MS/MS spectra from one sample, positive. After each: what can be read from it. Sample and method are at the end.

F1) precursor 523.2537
strong (>30%): 123.044 [C7H7O2+] 153.055 [C8H9O3+] 191.034 [C10H7O4+] 343.081
medium (5-30%): 79.055 [C6H7+] 91.055 [C7H7+] 95.050 [C6H7O+] 107.049 [C7H7O+] 111.044 [C6H7O2+] 119.049 [C8H7O+] 135.044 [C8H7O2+] 139.039 [C7H7O3+] 163.039 [C9H7O3+] 181.050 [C9H9O4+] 283.060 [C16H11O5+] 289.053 325.070 371.076
Assignment: Tentative composition C27H39O10+. Collision energy 27.5.

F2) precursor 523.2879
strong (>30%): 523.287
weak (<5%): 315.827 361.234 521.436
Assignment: Tentative composition C26H44NaO9+. Collision energy 27.5.

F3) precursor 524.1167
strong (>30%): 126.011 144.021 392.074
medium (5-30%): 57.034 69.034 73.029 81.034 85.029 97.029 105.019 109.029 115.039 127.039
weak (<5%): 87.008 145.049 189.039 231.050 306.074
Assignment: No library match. Ranked ion formulas (unconfirmed): C24H23NNaO11+ (score 0.25, explains 82%). Small ions: 127.039 C6H7O3+, 115.039 C5H7O3+, 109.029 C6H5O2+, 105.019 C3H5O4+, 97.029 C5H5O2+, 85.029 C4H5O2+, 81.034 C5H5O+. Collision energy 27.5.

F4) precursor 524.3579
strong (>30%): 145.101 [C11H13+] 201.164 [C15H21+]
medium (5-30%): 55.055 [C4H7+] 81.071 [C6H9+] 83.050 [C5H7O+] 91.055 [C7H7+] 93.070 [C7H9+] 95.086 [C7H11+] 105.070 [C8H9+] 107.086 [C8H11+] 117.070 [C9H9+] 119.086 [C9H11+] 121.102 [C9H13+] 131.086 [C10H11+] 159.117 [C12H15+] 161.133 [C12H17+] 173.133 [C13H17+] 184.074
Assignment: Tentative composition C29H50NO7+. Collision energy 27.5.

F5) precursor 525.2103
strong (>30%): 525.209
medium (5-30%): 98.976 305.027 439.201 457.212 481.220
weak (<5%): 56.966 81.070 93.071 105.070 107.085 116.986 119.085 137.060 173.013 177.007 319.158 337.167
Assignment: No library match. No confident formula. Small ions: 119.085 C9H11+, 107.085 C8H11+, 105.070 C8H9+, 81.070 C6H9+. Collision energy 27.5.

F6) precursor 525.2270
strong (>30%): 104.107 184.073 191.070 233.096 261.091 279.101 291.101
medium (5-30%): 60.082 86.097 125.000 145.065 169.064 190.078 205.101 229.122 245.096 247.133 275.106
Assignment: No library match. Ranked ion formulas (unconfirmed): C25H37N2O8S+ (score 0.37, explains 93%). Small ions: 104.107 C5H14NO+, 86.097 C5H12N+. Possible markers: 104.107 (choline). Collision energy 27.5.

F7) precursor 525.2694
strong (>30%): 121.101 [C9H13+] 133.101 [C10H13+] 137.096 [C9H13O+] 259.206 [C18H27O+] 277.216 [C18H29O2+]
medium (5-30%): 69.034 [C4H5O+] 79.055 [C6H7+] 81.071 [C6H9+] 83.050 [C5H7O+] 91.055 [C7H7+] 93.070 [C7H9+] 95.086 [C7H11+] 105.070 [C8H9+] 107.086 [C8H11+] 109.102 [C8H13+] 119.086 [C9H11+] 151.112 [C10H15O+] 175.148 [C13H19+]
Assignment: Tentative composition C27H41O10+. Collision energy 27.5.

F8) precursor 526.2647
strong (>30%): 121.029 [C7H5O2+] 133.101 [C10H13+]
medium (5-30%): 70.066 81.034 [C5H5O+] 95.050 [C6H7O+] 105.070 [C8H9+] 139.039 [C7H7O3+] 173.133 [C13H17+] 191.143 [C13H19O+] 265.071 [C13H13O6+] 283.081 [C13H15O7+]
weak (<5%): 85.029 95.086 [C7H11+] 97.029 [C5H5O2+] 100.113 109.029 [C6H5O2+] 131.086 210.148
Assignment: Tentative composition C26H40NO10+. Collision energy 27.5.

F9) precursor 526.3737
strong (>30%): 89.060 133.086 147.117 [C11H15+] 203.179 [C15H23+] 327.201
medium (5-30%): 57.071 [C4H9+] 71.086 [C5H11+] 81.070 [C6H9+] 83.050 [C5H7O+] 95.086 [C7H11+] 105.070 [C8H9+] 107.086 [C8H11+] 109.101 [C8H13+] 119.086 [C9H11+] 145.101 [C11H13+] 161.133 [C12H17+] 177.112 526.375 [C29H52NO7+ (precursor)]
Assignment: Likely formula C29H48O7 ([M+NH4]+, ion C29H52NO7+). Collision energy 27.5.

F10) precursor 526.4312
strong (>30%): 57.071 [C4H9+] 71.086 [C5H11+] 85.102 [C6H13+] 89.060 133.086
medium (5-30%): 69.071 [C5H9+] 87.045 [C4H7O2+] 99.117 [C7H15+] 113.133 [C8H17+] 177.112 327.201 [C14H31O8+] 509.402
weak (<5%): 111.117 [C8H15+] 117.091 [C6H13O2+] 145.101 [C11H13+] 173.096 [C12H13O+] 221.138 239.149 [C10H23O6+]
Assignment: Tentatively CCCCCCCCCCCCCOCCOCCOCCOCCOCCOCCOCCO or a related isomer (C27H56O8, [M+NH4]+). Likely class: Organooxygen compounds. Collision energy 27.5.
Chance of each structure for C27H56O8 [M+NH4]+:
- CCCCCCCCCCCCCOCCOCCOCCOCCOCCOCCOCCO 0.68
- CC(C)CCCCCCCCCCOCCOCCOCCOCCOCCOCCOCCO 0.04
- not listed 0.28

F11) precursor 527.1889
strong (>30%): 137.060 [C8H9O2+] 527.187 [C26H32NaO10+ (precursor)]
medium (5-30%): 465.188 [C25H30NaO7+]
weak (<5%): 94.042 95.086 122.037 161.060 175.075 185.042 [C6H10NaO5+] 289.053 [C9H14NaO9+] 330.179 365.099 365.136 [C20H22NaO5+] 383.148 [C20H24NaO6+] 465.251 467.168 483.255 509.235
Assignment: Tentative composition C26H32NaO10+. Collision energy 27.5.

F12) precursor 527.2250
strong (>30%): 527.225 [C27H36NaO9+ (precursor)]
medium (5-30%): 151.075 [C9H11O2+] 181.086 [C10H13O3+]
weak (<5%): 91.055 [C7H7+] 95.050 [C6H7O+] 105.070 [C8H9+] 107.050 [C7H7O+] 131.086 [C10H11+] 145.101 [C11H13+] 146.105 166.062 [C9H10O3+•] 173.096 [C12H13O+] 202.100 203.106 [C13H15O2+] 385.200 [C21H30NaO5+] 425.193 467.203 [C25H32NaO7+] 512.199
Assignment: Tentatively COc1ccc(CC(COC(C)=O)C(COC(C)=O)Cc2cc(OC)c(OC)c(OC)c2)cc1OC (C27H36O9, [M+Na]+). Likely class: Dibenzylbutane lignans. Collision energy 27.5.
Chance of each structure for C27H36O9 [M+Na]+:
- COc1ccc(CC(COC(C)=O)C(COC(C)=O)Cc2cc(OC)c(OC)c(OC)c2)cc1OC 0.54
- not listed 0.46

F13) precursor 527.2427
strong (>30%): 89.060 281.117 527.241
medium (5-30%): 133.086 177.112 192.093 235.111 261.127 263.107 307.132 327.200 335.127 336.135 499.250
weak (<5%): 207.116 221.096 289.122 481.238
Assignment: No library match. Ranked ion formulas (unconfirmed): C25H39N2O8S+ (score 0.16, explains 96%). Small ions: 133.086 C6H13O3+, 89.060 C4H9O2+. Possible markers: 133.086 (polyethylene glycol unit), 89.060 (polyethylene glycol unit). Collision energy 27.5.

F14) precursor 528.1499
strong (>30%): 163.039 [C9H7O3+]
medium (5-30%): 89.039 [C7H5+] 117.034 [C8H5O+] 135.044 [C8H7O2+] 145.028 [C9H5O2+] 151.039 [C8H7O3+]
weak (<5%): 91.055 107.050 127.039 177.055 192.066 344.148
Assignment: Tentative composition C26H26NO11+. Collision energy 27.5.

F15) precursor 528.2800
strong (>30%): 147.080 [C10H11O+] 287.200 [C19H27O2+]
medium (5-30%): 147.070 149.060 [C9H9O2+] 149.096 [C10H13O+] 163.039 [C9H7O3+] 173.096 [C12H13O+] 267.174 [C19H23O+] 285.183 331.189
weak (<5%): 70.066 81.070 [C6H9+] 85.076 93.070 135.045 [C8H7O2+] 255.173 478.312
Assignment: Likely formula C26H38O10 ([M+NH4]+, ion C26H42NO10+). Collision energy 27.5.
